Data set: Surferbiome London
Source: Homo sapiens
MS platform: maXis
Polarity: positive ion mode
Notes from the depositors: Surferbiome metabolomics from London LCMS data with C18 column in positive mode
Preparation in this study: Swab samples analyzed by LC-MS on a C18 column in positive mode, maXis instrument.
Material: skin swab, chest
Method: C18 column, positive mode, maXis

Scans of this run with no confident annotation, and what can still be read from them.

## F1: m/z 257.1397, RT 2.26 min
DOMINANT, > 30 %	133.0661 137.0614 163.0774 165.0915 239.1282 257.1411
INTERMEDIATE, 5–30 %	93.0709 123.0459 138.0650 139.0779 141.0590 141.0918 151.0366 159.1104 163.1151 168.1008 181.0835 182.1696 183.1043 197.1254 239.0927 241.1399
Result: Tentative composition C13H21O5+. This scan alone may not settle the call. Some main peaks are unassigned, so the spectrum may be mixed.

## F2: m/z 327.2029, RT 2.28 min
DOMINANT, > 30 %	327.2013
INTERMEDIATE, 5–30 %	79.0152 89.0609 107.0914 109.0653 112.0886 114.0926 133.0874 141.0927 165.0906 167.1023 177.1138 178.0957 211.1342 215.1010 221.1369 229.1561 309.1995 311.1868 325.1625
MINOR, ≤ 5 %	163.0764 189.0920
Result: Tentative composition C14H31O8+.

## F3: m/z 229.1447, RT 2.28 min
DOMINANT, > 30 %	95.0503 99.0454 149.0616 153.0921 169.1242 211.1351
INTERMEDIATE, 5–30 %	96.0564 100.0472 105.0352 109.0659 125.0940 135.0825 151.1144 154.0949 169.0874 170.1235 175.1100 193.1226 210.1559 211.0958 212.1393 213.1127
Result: Tentative composition C12H21O4+. This scan alone may not settle the call.

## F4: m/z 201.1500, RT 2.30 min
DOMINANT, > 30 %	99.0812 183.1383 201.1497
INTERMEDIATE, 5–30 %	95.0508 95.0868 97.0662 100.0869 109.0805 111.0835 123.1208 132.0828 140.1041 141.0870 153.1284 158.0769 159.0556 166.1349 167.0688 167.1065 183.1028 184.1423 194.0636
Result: The ion is C11H21O3+. This scan alone may not settle the call.

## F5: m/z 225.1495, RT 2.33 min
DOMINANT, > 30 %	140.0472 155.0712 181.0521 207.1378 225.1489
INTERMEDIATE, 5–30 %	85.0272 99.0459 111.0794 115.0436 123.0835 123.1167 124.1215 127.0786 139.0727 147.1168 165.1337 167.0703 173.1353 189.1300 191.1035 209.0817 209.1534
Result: Tentative composition C13H21O3+.

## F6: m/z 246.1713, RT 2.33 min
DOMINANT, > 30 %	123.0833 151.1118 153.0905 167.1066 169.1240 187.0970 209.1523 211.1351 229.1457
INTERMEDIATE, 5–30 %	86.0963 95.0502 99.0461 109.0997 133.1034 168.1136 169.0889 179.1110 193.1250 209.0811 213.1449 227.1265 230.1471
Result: Tentative composition C12H24NO4+.

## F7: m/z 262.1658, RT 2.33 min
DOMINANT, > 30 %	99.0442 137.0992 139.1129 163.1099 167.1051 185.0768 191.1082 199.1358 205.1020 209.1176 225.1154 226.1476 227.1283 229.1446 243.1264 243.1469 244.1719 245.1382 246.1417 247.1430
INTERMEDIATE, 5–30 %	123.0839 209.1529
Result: Tentative composition C12H24NO5+. This scan alone may not settle the call. Some main peaks are unassigned, so the spectrum may be mixed.

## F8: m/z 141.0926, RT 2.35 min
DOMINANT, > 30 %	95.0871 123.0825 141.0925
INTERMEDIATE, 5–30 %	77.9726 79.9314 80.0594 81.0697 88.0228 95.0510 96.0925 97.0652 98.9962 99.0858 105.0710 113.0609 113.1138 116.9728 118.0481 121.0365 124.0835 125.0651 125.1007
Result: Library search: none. Formula: undetermined. Mass differences fit H2O to 123.0825, C2H4 to 113.0609, 2 H2O to 105.0710, CH2O2 to 95.0871. Fragments with one fitting formula: 97.0652 C6H9O+, 81.0697 C6H9+.

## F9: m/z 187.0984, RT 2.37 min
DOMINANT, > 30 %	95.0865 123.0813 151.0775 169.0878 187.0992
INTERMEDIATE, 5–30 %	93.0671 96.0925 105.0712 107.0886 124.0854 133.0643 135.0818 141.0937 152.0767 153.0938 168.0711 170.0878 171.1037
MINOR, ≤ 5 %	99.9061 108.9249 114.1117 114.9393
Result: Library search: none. Formula: undetermined. Mass differences fit H2O to 169.0878, 2 H2O to 151.0775, CH2O2 + H2O to 123.0813.

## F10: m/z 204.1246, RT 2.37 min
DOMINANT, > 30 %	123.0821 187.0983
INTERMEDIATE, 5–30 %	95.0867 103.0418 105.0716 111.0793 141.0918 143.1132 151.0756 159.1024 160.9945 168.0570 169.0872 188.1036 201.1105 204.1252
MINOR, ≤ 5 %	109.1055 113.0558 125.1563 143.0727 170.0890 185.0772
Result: The ion is C9H18NO4+. This scan alone may not settle the call.

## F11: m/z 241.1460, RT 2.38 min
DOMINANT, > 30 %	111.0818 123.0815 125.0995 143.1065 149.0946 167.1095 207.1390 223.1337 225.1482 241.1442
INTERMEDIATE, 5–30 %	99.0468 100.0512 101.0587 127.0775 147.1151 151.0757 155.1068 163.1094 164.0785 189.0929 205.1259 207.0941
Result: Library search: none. Formula: undetermined. Mass differences fit H2O to 223.1337.

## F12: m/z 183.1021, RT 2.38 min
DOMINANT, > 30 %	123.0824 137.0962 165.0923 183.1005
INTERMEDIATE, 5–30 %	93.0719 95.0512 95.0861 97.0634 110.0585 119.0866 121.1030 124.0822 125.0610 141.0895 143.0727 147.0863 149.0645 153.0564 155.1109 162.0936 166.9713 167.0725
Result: Tentative composition C10H15O3+.

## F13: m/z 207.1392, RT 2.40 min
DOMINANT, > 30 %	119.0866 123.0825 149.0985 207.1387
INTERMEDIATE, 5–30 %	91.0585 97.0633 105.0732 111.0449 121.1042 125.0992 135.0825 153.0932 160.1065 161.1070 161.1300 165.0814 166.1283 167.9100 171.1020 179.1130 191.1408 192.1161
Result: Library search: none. Formula: undetermined.

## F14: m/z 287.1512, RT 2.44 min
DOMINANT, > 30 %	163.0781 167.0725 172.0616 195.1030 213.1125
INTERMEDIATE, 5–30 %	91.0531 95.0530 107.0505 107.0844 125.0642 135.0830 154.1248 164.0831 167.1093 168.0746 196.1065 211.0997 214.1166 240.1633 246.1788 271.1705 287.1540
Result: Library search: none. Formula candidates: C15H19N4O2+ (score 0.22, explains 54%). Fragments with one fitting formula: 107.0844 C8H11+, 91.0531 C7H7+.

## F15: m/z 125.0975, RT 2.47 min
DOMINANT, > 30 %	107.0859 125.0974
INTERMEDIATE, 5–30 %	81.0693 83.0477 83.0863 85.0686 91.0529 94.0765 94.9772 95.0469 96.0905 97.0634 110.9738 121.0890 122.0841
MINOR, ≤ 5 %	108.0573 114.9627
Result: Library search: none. Formula: undetermined. Mass differences fit H2O to 107.0859, C2H2O to 83.0863. Fragments with one fitting formula: 107.0859 C8H11+, 81.0693 C6H9+.

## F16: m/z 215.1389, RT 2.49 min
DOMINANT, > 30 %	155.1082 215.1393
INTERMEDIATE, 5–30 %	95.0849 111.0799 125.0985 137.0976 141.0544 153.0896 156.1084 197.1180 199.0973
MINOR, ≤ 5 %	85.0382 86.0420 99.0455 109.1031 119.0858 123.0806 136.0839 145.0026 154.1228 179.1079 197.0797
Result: Tentative composition C10H19N2O3+. This scan alone may not settle the call.

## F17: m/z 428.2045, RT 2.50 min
DOMINANT, > 30 %	184.0742 [C12H10NO+] 428.2054 [precursor]
INTERMEDIATE, 5–30 %	114.0908 [C6H12NO+] 167.0738 181.0844 [C10H13O3+] 185.0757 194.1631 199.1127 215.1368 225.1118 [C12H17O4+] 226.1176 258.1617 265.1447 266.1496 267.1634
MINOR, ≤ 5 %	111.0763 153.0168 [C7H5O4+] 179.1183 186.0778 241.1439 [C13H21O4+ loss of C4H14NO5P] 271.1465 335.1377
Result: A weak lead: LPC 9:1;O2, C17H34NO9P, [M+H]+. This scan alone may not settle the call. Confidence 0.64.

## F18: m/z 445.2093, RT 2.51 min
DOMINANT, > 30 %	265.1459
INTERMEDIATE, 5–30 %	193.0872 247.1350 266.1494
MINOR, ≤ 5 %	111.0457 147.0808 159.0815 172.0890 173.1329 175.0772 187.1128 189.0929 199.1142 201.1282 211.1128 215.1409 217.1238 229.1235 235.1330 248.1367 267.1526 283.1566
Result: The ion is C21H33O10+. This scan alone may not settle the call.

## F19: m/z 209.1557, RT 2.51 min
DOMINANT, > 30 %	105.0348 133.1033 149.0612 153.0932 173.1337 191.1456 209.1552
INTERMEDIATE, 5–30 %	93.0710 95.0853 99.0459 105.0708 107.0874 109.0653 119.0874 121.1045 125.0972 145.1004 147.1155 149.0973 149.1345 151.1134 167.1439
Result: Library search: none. Formula: undetermined. Mass differences fit 2 H2O to 173.1337, C2H2O to 167.1439, C4H8 to 153.0932, C2H4O2 to 149.1345. Fragments with one fitting formula: 109.0653 C7H9O+.

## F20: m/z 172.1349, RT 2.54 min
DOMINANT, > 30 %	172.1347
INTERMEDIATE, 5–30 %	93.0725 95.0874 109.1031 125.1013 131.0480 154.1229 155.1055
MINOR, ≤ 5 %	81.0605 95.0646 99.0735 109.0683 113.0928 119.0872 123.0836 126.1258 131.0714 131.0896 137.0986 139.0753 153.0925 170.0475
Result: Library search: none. Formula: undetermined. Mass differences fit H2O to 154.1229. Fragments with one fitting formula: 154.1229 C9H16NO+.

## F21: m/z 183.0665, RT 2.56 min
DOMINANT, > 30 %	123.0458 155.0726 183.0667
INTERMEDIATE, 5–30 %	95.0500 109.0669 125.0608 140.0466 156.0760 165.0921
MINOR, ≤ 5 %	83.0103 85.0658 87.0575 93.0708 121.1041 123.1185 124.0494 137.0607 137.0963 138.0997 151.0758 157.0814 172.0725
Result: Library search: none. Formula: undetermined. Mass differences fit C2H4O2 to 123.0458.

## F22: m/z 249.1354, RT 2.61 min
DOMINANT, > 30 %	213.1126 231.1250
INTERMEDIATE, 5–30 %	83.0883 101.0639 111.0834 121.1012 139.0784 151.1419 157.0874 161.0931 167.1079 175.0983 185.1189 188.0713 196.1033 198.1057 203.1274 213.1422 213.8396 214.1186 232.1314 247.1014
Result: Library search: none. Formula: undetermined. Mass differences fit 2 H2O to 213.1126, CH2O2 + H2O to 185.1189. Fragments with one fitting formula: 121.1012 C9H13+.
